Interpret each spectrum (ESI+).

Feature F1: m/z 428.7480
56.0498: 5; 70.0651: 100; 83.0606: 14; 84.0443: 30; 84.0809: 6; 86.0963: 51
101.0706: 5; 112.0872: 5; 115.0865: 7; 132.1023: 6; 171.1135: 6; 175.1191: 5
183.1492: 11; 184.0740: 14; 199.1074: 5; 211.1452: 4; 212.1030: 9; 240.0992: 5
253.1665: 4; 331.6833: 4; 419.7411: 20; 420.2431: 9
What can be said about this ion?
By mass alone: 132.1023 C6H14NO2+, 115.0865 C5H11N2O+, 86.0963 C5H12N+, 84.0809 C5H10N+, 84.0443 C4H6NO+, 83.0606 C4H7N2+, 70.0651 C4H8N+. Commonly read as 84.0443 (glutamate or glutamine fragment), 70.0651 (proline immonium), though other structures fit. RT 231 s.

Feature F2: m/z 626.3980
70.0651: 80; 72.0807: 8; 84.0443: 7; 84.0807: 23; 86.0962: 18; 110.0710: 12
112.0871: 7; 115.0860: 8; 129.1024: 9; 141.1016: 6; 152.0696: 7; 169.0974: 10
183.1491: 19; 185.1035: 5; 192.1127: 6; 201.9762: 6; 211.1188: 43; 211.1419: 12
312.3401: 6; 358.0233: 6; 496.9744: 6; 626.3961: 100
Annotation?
Ion formula probably C28H52N9O7+. This ion alone may not settle the call. Estimated probability 0.68. RT 210 s.
Assigned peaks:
- m/z 70.0651 C4H8N+
- m/z 72.0807 C4H10N+
- m/z 84.0443 C4H6NO+
- m/z 84.0807 C5H10N+
- m/z 86.0962 C5H12N+
- m/z 110.0710 C5H8N3+
- m/z 112.0871 C5H10N3+
- m/z 115.0860 C5H11N2O+
- m/z 129.1024 C6H13N2O+
- m/z 141.1016 C7H13N2O+
- m/z 152.0696 C8H10NO2+
- m/z 169.0974 C8H13N2O2+
- m/z 183.1491 C10H19N2O+
- m/z 185.1035 C7H13N4O2+
- m/z 192.1127 C10H14N3O+
- m/z 211.1188 C9H15N4O2+
- m/z 626.3961 C28H52N9O7+ precursor

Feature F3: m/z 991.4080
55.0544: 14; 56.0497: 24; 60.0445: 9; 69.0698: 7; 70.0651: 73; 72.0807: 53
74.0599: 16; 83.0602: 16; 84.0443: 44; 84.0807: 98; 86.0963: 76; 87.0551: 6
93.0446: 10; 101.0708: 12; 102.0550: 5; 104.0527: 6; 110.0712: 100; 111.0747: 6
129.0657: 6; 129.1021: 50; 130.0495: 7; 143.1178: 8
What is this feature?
By mass alone: 143.1178 C7H15N2O+, 130.0495 C5H8NO3+, 129.1021 C6H13N2O+, 129.0657 C5H9N2O2+, 110.0712 C5H8N3+, 102.0550 C4H8NO2+, 101.0708 C4H9N2O+, 93.0446 C5H5N2+, 87.0551 C3H7N2O+, 86.0963 C5H12N+, 84.0807 C5H10N+, 84.0443 C4H6NO+, 83.0602 C4H7N2+, 74.0599 C3H8NO+, 72.0807 C4H10N+, 70.0651 C4H8N+, 69.0698 C5H9+, 60.0445 C2H6NO+, 56.0497 C3H6N+, 55.0544 C4H7+. Commonly read as 110.0712 (histidine immonium), 86.0963 (leucine or isoleucine immonium), 84.0807 (lysine or pipecolate immonium), though other structures fit. RT 249 s.

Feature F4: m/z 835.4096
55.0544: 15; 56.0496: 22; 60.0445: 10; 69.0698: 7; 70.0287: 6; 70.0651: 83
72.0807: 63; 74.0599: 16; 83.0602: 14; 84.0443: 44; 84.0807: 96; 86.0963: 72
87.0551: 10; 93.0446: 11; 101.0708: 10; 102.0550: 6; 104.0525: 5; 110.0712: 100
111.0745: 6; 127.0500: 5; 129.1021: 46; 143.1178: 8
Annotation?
By mass alone: 143.1178 C7H15N2O+, 129.1021 C6H13N2O+, 127.0500 C5H7N2O2+, 110.0712 C5H8N3+, 102.0550 C4H8NO2+, 101.0708 C4H9N2O+, 93.0446 C5H5N2+, 87.0551 C3H7N2O+, 86.0963 C5H12N+, 84.0807 C5H10N+, 84.0443 C4H6NO+, 83.0602 C4H7N2+, 74.0599 C3H8NO+, 72.0807 C4H10N+, 70.0651 C4H8N+, 70.0287 C3H4NO+, 69.0698 C5H9+, 60.0445 C2H6NO+, 56.0496 C3H6N+, 55.0544 C4H7+. Commonly read as 110.0712 (histidine immonium), 86.0963 (leucine or isoleucine immonium), 84.0807 (lysine or pipecolate immonium), though other structures fit. RT 248 s.

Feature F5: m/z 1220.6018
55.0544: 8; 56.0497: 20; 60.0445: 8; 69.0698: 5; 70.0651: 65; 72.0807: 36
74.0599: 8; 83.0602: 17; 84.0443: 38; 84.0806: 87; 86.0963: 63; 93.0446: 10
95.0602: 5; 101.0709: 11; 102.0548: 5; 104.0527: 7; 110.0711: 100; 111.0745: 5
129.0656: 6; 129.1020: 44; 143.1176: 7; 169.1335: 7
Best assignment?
By mass alone: 169.1335 C9H17N2O+, 143.1176 C7H15N2O+, 129.1020 C6H13N2O+, 129.0656 C5H9N2O2+, 110.0711 C5H8N3+, 102.0548 C4H8NO2+, 101.0709 C4H9N2O+, 95.0602 C5H7N2+, 93.0446 C5H5N2+, 86.0963 C5H12N+, 84.0806 C5H10N+, 84.0443 C4H6NO+, 83.0602 C4H7N2+, 74.0599 C3H8NO+, 72.0807 C4H10N+, 70.0651 C4H8N+, 69.0698 C5H9+, 60.0445 C2H6NO+, 56.0497 C3H6N+, 55.0544 C4H7+. Commonly read as 110.0711 (histidine immonium), 86.0963 (leucine or isoleucine immonium), 84.0806 (lysine or pipecolate immonium), though other structures fit. RT 250 s.

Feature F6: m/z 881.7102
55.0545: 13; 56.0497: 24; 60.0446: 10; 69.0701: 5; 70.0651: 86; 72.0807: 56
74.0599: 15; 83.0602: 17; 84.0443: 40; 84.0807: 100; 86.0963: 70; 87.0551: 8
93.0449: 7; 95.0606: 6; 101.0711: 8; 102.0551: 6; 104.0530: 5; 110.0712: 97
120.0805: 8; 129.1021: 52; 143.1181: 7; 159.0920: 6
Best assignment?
By mass alone: 159.0920 C10H11N2+, 143.1181 C7H15N2O+, 129.1021 C6H13N2O+, 120.0805 C8H10N+, 110.0712 C5H8N3+, 102.0551 C4H8NO2+, 101.0711 C4H9N2O+, 95.0606 C5H7N2+, 93.0449 C5H5N2+, 87.0551 C3H7N2O+, 86.0963 C5H12N+, 84.0807 C5H10N+, 84.0443 C4H6NO+, 83.0602 C4H7N2+, 74.0599 C3H8NO+, 72.0807 C4H10N+, 70.0651 C4H8N+, 69.0701 C5H9+, 60.0446 C2H6NO+, 56.0497 C3H6N+, 55.0545 C4H7+. Commonly read as 110.0712 (histidine immonium), 86.0963 (leucine or isoleucine immonium), 84.0807 (lysine or pipecolate immonium), though other structures fit. RT 252 s.

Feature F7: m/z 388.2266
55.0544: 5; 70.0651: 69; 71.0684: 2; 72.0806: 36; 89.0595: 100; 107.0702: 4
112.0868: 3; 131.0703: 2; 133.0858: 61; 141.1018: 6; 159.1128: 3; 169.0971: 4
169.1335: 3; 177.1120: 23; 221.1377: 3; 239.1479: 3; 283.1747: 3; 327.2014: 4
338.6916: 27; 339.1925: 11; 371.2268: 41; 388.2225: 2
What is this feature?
By mass alone: 141.1018 C7H13N2O+, 133.0858 C6H13O3+, 89.0595 C4H9O2+, 72.0806 C4H10N+, 70.0651 C4H8N+. Commonly read as 133.0858 (polyethylene glycol unit), 89.0595 (polyethylene glycol unit), 70.0651 (proline immonium), though other structures fit. RT 233 s.

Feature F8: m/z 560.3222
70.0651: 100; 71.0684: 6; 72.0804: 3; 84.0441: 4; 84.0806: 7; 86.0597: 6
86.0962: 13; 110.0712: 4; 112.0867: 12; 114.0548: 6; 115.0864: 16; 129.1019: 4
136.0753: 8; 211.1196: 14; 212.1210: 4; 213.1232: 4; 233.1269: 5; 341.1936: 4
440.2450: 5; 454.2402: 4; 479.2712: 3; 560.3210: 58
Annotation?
By mass alone: 136.0753 C8H10NO+, 115.0864 C5H11N2O+, 114.0548 C5H8NO2+, 112.0867 C5H10N3+, 86.0962 C5H12N+, 86.0597 C4H8NO+, 84.0806 C5H10N+, 70.0651 C4H8N+. Commonly read as 70.0651 (proline immonium), though other structures fit. RT 210 s.

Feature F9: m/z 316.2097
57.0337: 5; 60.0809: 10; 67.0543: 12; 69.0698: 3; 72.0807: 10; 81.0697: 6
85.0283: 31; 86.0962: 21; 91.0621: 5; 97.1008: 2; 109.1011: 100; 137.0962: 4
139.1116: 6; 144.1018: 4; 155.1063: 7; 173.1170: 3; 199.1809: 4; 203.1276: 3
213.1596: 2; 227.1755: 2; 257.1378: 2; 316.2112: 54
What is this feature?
A weak lead: CAR 9:1;O, C16H29NO5, [M+H]+. Estimated probability 0.56. RT 237 s.
Assigned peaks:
- m/z 57.0337 C3H5O+
- m/z 60.0809 C3H10N+
- m/z 67.0543 C5H7+
- m/z 72.0807 C4H10N+
- m/z 81.0697 C6H9+
- m/z 85.0283 C4H5O2+
- m/z 86.0962 C5H12N+
- m/z 109.1011 C8H13+
- m/z 137.0962 C9H13O+
- m/z 139.1116 C9H15O+
- m/z 155.1063 C9H15O2+
- m/z 316.2112 C16H30NO5+ precursor

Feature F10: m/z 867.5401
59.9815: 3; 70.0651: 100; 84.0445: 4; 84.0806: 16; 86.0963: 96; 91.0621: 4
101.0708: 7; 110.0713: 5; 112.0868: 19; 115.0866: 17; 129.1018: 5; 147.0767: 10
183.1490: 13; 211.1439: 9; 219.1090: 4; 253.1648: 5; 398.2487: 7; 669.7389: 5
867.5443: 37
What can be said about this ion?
Ion formula probably C39H71N12O10+. Class: Polypeptides. Estimated probability 0.66. RT 244 s.
Assigned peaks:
- m/z 70.0651 C4H8N+
- m/z 84.0806 C5H10N+
- m/z 86.0963 C5H12N+
- m/z 101.0708 C4H9N2O+
- m/z 110.0713 C5H8N3+
- m/z 112.0868 C5H10N3+
- m/z 115.0866 C5H11N2O+
- m/z 129.1018 C6H13N2O+
- m/z 147.0767 C5H11N2O3+
- m/z 183.1490 C10H19N2O+
- m/z 211.1439 C11H19N2O2+
- m/z 867.5443 C39H71N12O10+ precursor

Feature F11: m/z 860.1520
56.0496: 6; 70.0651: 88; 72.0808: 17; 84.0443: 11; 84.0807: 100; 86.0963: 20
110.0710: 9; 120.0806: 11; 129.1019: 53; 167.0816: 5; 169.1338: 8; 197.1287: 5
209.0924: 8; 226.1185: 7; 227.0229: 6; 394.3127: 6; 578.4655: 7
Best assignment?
By mass alone: 169.1338 C9H17N2O+, 167.0816 C8H11N2O2+, 129.1019 C6H13N2O+, 120.0806 C8H10N+, 110.0710 C5H8N3+, 86.0963 C5H12N+, 84.0807 C5H10N+, 84.0443 C4H6NO+, 72.0808 C4H10N+, 70.0651 C4H8N+, 56.0496 C3H6N+. Commonly read as 86.0963 (leucine or isoleucine immonium), 84.0807 (lysine or pipecolate immonium), 70.0651 (proline immonium), though other structures fit. RT 238 s.

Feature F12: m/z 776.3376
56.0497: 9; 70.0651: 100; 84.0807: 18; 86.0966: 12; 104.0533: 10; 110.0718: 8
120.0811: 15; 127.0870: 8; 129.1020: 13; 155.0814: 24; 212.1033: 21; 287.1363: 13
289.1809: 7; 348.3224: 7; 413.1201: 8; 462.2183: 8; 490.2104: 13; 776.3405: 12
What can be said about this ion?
By mass alone: 155.0814 C7H11N2O2+, 129.1020 C6H13N2O+, 127.0870 C6H11N2O+, 120.0811 C8H10N+, 86.0966 C5H12N+, 84.0807 C5H10N+, 70.0651 C4H8N+, 56.0497 C3H6N+. Commonly read as 84.0807 (lysine or pipecolate immonium), 70.0651 (proline immonium), though other structures fit. RT 239 s.

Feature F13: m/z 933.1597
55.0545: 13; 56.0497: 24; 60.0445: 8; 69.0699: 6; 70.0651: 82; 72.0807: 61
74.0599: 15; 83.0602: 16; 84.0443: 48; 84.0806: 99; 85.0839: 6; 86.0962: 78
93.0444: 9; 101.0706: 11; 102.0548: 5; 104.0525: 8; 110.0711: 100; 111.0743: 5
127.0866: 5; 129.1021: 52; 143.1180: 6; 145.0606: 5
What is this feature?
By mass alone: 145.0606 C5H9N2O3+, 143.1180 C7H15N2O+, 129.1021 C6H13N2O+, 110.0711 C5H8N3+, 102.0548 C4H8NO2+, 101.0706 C4H9N2O+, 93.0444 C5H5N2+, 86.0962 C5H12N+, 84.0806 C5H10N+, 84.0443 C4H6NO+, 83.0602 C4H7N2+, 74.0599 C3H8NO+, 72.0807 C4H10N+, 70.0651 C4H8N+, 69.0699 C5H9+, 60.0445 C2H6NO+, 56.0497 C3H6N+, 55.0545 C4H7+. Commonly read as 110.0711 (histidine immonium), 86.0962 (leucine or isoleucine immonium), 84.0806 (lysine or pipecolate immonium), though other structures fit. RT 253 s.

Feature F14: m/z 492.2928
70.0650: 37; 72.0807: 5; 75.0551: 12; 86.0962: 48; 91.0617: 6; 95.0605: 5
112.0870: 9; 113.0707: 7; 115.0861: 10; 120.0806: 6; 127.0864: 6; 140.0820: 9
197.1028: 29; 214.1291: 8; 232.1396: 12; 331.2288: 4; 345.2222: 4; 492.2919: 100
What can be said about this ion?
C23H38N7O5+; most likely C23H37N7O5 as [M+H]+. No structure assigned. Class: Polypeptides. Estimated probability 0.79. RT 229 s.
Assigned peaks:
- m/z 70.0650 C4H8N+
- m/z 72.0807 C4H10N+
- m/z 75.0551 C2H7N2O+
- m/z 86.0962 C5H12N+
- m/z 95.0605 C5H7N2+
- m/z 112.0870 C5H10N3+
- m/z 113.0707 C5H9N2O+
- m/z 115.0861 C5H11N2O+
- m/z 120.0806 C8H10N+
- m/z 127.0864 C6H11N2O+
- m/z 140.0820 C6H10N3O+
- m/z 197.1028 C8H13N4O2+
- m/z 214.1291 C8H16N5O2+
- m/z 232.1396 C8H18N5O3+
- m/z 492.2919 C23H38N7O5+ precursor

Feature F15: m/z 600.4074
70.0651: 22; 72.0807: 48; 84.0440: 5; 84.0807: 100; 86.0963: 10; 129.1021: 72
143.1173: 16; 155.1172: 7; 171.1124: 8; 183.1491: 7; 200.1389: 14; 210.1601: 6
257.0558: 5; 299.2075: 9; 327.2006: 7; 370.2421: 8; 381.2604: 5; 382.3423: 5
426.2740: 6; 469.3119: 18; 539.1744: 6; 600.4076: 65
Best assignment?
C28H54N7O7+; most likely C28H53N7O7 as [M+H]+. No structure assigned. Estimated probability 0.80. RT 230 s.
Assigned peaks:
- m/z 70.0651 C4H8N+
- m/z 72.0807 C4H10N+
- m/z 84.0440 C4H6NO+
- m/z 84.0807 C5H10N+
- m/z 86.0963 C5H12N+
- m/z 129.1021 C6H13N2O+
- m/z 143.1173 C7H15N2O+
- m/z 155.1172 C8H15N2O+
- m/z 171.1124 C8H15N2O2+
- m/z 183.1491 C10H19N2O+
- m/z 200.1389 C9H18N3O2+
- m/z 210.1601 C11H20N3O+
- m/z 299.2075 C14H27N4O3+
- m/z 382.3423 C22H44N3O2+
- m/z 426.2740 C25H36N3O3+
- m/z 469.3119 C22H41N6O5+
- m/z 600.4076 C28H54N7O7+ precursor

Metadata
Species: Mus musculus
Acquired on: Q Exactive
Genotype: Baat knockout
Extract: 70% methanol
Material: kidney
Title: BAAT knockout mouse metabolome
